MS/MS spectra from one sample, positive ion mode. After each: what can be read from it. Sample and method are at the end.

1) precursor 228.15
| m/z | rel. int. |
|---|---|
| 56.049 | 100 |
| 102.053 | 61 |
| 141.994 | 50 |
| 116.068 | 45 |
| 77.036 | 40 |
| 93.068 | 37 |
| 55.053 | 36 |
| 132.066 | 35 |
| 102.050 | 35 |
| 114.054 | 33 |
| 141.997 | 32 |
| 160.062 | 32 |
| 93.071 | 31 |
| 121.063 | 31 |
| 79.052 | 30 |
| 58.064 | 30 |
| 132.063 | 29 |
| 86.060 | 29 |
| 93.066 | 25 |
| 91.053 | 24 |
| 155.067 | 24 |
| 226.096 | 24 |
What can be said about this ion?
Small ions: 56.049 C3H6N+. No formula scored well. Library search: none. Retention time: 6.1 min.

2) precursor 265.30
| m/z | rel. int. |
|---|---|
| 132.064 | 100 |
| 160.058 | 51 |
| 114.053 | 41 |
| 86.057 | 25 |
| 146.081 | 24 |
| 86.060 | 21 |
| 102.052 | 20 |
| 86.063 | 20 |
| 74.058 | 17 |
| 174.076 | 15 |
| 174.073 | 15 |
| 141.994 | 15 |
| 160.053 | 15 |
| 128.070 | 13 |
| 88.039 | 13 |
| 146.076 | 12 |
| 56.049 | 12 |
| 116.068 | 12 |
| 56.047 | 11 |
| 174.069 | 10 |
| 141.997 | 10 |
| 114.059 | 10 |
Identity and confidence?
Small ions: 56.049 C3H6N+. No formula scored well. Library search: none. Retention time: 6.1 min.

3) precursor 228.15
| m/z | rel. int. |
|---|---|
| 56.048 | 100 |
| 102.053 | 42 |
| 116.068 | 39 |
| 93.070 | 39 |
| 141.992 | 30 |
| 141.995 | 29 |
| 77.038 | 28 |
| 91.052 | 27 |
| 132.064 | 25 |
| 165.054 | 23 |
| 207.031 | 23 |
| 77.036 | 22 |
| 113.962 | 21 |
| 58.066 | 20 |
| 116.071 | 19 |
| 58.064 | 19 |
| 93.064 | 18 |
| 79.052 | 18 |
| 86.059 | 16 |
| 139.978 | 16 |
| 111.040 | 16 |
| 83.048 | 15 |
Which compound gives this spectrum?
Small ions: 93.070 C7H9+. No formula scored well. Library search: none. Retention time: 6.1 min.

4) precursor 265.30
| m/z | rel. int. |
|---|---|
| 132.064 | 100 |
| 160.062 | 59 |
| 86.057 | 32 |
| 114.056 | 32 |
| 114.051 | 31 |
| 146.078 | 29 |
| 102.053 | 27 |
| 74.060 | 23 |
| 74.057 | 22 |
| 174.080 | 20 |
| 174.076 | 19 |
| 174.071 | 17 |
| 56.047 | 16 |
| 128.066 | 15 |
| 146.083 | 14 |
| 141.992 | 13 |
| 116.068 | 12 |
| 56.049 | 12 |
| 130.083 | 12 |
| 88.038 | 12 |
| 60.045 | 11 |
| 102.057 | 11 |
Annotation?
Small ions: 60.045 C2H6NO+, 56.049 C3H6N+. No formula scored well. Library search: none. Retention time: 6.1 min.

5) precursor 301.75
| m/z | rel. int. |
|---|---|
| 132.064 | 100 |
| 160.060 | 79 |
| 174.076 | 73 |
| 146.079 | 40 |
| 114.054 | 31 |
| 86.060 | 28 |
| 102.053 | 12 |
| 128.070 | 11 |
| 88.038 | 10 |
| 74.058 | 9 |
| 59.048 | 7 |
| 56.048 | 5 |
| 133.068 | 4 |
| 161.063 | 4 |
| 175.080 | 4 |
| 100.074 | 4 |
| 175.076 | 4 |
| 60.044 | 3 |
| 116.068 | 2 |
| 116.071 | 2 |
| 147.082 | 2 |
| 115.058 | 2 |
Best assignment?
Small ions: 86.060 C4H8NO+. No formula scored well. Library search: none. Retention time: 6.1 min.

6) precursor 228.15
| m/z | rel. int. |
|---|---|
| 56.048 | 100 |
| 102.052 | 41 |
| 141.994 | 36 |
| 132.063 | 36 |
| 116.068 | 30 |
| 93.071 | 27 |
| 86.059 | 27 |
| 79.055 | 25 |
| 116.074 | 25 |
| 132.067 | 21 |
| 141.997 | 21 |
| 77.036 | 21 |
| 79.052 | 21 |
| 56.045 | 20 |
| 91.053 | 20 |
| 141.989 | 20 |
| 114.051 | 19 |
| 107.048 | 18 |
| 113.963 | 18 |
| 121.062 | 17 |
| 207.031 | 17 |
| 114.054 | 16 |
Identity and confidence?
Small ions: 79.055 C6H7+. No formula scored well. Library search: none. Retention time: 6.1 min.

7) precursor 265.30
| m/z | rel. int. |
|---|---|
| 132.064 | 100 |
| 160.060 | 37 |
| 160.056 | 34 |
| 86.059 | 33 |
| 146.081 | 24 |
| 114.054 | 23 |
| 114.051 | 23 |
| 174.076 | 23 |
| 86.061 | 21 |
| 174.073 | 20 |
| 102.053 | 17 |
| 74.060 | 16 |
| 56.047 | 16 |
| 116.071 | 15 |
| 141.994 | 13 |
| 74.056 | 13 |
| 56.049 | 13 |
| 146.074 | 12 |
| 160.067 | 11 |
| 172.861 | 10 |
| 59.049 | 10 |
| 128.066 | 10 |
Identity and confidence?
Small ions: 59.049 C3H7O+, 56.049 C3H6N+. No formula scored well. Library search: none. Retention time: 6.1 min.

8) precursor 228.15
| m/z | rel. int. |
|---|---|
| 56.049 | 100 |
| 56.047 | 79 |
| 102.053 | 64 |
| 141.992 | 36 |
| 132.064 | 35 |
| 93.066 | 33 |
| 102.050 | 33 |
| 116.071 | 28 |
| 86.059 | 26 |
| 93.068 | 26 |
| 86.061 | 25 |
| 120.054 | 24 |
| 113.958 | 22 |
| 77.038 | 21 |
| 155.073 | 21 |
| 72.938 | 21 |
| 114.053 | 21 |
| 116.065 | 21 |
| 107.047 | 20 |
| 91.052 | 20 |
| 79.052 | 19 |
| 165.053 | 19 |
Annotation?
Small ions: 56.049 C3H6N+. No formula scored well. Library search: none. Retention time: 6.1 min.

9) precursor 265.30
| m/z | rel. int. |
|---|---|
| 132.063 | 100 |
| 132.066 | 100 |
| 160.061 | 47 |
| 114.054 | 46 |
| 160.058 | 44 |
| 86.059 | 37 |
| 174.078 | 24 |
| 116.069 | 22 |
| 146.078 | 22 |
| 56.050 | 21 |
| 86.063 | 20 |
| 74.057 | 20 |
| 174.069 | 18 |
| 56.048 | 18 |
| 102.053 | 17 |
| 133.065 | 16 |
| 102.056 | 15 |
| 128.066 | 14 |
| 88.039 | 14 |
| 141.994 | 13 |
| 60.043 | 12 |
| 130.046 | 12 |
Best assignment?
No formula scored well. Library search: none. Retention time: 6.1 min.

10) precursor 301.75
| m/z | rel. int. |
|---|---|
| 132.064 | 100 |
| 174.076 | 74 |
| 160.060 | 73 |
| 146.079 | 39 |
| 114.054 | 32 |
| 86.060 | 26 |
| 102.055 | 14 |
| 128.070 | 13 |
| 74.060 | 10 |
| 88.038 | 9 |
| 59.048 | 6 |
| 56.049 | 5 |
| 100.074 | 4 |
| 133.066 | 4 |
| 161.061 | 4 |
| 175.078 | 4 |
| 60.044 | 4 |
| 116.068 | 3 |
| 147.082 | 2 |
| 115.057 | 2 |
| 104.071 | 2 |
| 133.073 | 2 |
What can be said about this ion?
Small ions: 86.060 C4H8NO+, 56.049 C3H6N+. No formula scored well. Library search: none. Retention time: 6.1 min.

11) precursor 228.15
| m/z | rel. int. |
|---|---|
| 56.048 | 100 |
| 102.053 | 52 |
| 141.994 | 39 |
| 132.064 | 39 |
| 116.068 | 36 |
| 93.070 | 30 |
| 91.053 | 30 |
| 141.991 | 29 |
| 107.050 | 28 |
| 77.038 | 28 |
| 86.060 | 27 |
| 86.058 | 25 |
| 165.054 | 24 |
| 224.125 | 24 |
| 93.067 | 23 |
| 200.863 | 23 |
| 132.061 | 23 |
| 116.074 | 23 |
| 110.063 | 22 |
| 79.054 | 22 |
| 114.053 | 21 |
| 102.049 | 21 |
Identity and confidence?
Small ions: 93.070 C7H9+, 77.038 C6H5+. No formula scored well. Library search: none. Retention time: 6.1 min.

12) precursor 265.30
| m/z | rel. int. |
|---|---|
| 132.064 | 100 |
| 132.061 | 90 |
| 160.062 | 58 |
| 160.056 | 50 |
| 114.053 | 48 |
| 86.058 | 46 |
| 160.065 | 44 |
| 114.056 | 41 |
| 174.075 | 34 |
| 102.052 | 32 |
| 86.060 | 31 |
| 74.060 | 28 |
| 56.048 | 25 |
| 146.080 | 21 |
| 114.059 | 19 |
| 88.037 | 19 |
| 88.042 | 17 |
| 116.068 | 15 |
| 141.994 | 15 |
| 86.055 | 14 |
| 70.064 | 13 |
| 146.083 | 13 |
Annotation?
No formula scored well. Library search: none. Retention time: 6.1 min.

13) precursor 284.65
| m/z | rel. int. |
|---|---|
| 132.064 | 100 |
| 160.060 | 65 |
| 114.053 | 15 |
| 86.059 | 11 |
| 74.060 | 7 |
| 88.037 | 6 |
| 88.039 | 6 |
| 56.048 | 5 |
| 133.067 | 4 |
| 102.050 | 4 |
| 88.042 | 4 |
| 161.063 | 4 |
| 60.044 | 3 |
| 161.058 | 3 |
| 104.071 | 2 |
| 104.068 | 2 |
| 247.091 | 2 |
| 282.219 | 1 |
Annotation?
Small ions: 74.060 C3H8NO+. No formula scored well. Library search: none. Retention time: 6.1 min.

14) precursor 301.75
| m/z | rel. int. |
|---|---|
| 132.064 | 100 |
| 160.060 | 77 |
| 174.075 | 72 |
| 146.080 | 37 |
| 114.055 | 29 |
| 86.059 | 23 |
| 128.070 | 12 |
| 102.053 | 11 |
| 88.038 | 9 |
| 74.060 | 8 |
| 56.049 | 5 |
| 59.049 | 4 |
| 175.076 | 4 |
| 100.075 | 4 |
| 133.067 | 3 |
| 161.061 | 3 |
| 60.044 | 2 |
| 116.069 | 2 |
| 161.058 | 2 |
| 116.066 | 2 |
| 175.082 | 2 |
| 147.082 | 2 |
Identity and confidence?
Small ions: 74.060 C3H8NO+, 56.049 C3H6N+. No formula scored well. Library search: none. Retention time: 6.1 min.

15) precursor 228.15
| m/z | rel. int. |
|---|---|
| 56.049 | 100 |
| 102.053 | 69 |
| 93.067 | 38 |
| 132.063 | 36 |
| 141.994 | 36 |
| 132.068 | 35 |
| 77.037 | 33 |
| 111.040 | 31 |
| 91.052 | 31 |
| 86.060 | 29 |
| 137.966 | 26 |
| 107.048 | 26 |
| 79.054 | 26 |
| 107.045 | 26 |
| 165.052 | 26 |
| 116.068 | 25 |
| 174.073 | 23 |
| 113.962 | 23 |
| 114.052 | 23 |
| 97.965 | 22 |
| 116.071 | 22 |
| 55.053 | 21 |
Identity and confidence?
Small ions: 56.049 C3H6N+. No formula scored well. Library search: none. Retention time: 6.1 min.

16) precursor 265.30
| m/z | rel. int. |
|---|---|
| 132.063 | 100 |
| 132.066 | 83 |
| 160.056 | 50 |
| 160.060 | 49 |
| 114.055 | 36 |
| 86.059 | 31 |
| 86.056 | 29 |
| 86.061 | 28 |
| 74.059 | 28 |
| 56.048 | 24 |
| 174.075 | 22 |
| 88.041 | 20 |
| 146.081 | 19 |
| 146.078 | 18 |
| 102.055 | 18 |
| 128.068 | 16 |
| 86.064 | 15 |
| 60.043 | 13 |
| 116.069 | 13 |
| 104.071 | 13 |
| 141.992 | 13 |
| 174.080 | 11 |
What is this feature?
No formula scored well. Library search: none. Retention time: 6.1 min.

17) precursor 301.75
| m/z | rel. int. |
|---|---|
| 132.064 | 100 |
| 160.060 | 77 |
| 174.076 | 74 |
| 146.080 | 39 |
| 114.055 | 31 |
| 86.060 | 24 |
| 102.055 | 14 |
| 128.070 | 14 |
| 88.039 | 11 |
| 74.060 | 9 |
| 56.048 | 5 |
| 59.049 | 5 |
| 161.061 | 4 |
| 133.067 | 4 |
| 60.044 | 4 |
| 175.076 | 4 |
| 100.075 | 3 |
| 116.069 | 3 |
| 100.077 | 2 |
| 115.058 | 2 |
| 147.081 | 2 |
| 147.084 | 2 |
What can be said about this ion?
Small ions: 88.039 C3H6NO2+, 86.060 C4H8NO+, 74.060 C3H8NO+, 59.049 C3H7O+. No formula scored well. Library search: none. Retention time: 6.1 min.

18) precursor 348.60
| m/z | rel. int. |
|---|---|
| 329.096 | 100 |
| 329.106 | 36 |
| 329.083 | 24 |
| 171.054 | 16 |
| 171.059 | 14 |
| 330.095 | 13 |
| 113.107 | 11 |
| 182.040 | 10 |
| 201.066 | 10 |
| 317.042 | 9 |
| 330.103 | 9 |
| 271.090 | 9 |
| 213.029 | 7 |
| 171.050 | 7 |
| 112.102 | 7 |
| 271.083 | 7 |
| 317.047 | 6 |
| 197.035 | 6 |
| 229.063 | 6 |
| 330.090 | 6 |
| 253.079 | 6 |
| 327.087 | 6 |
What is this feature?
Small ions: 113.107 C6H13N2+. No formula scored well. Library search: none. Retention time: 6.1 min.

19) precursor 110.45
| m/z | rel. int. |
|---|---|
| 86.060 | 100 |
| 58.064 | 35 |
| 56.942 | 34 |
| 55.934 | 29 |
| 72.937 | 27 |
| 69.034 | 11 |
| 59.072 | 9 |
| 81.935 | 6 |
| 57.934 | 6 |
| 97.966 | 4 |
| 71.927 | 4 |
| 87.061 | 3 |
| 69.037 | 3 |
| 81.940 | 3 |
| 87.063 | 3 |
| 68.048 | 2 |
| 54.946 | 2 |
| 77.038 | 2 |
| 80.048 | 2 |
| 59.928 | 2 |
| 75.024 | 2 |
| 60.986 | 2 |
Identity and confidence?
No formula scored well. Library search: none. Retention time: 6.1 min.

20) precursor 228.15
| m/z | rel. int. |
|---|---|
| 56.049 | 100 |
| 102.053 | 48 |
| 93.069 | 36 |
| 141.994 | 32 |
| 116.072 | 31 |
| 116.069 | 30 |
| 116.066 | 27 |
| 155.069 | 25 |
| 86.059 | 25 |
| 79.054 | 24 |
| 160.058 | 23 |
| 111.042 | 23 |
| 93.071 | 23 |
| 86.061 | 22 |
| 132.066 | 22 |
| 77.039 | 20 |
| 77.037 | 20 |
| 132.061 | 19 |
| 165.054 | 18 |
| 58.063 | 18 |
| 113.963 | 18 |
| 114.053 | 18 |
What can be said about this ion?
Small ions: 56.049 C3H6N+. No formula scored well. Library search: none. Retention time: 6.1 min.

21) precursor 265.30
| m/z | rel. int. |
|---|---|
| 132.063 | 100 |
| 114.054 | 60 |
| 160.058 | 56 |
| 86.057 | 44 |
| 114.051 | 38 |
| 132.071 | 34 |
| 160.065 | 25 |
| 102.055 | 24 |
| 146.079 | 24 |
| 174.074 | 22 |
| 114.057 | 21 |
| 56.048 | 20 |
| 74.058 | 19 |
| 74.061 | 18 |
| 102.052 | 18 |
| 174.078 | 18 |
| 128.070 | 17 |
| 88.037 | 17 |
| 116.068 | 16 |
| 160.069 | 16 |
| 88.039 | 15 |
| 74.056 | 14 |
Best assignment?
No formula scored well. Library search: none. Retention time: 6.1 min.

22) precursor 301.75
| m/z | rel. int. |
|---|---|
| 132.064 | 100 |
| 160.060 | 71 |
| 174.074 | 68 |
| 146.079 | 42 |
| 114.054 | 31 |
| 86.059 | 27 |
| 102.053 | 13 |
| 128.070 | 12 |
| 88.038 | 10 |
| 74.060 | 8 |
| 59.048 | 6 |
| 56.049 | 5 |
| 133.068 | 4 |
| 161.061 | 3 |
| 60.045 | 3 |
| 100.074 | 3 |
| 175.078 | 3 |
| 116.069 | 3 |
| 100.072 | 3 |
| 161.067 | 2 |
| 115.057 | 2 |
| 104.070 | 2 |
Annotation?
Small ions: 74.060 C3H8NO+, 56.049 C3H6N+. No formula scored well. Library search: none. Retention time: 6.1 min.

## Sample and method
Organism listed for the study: Water
Material: drinking water passive sampler extract
Method: in-house method, reversed-phase LC-HRMS
Repository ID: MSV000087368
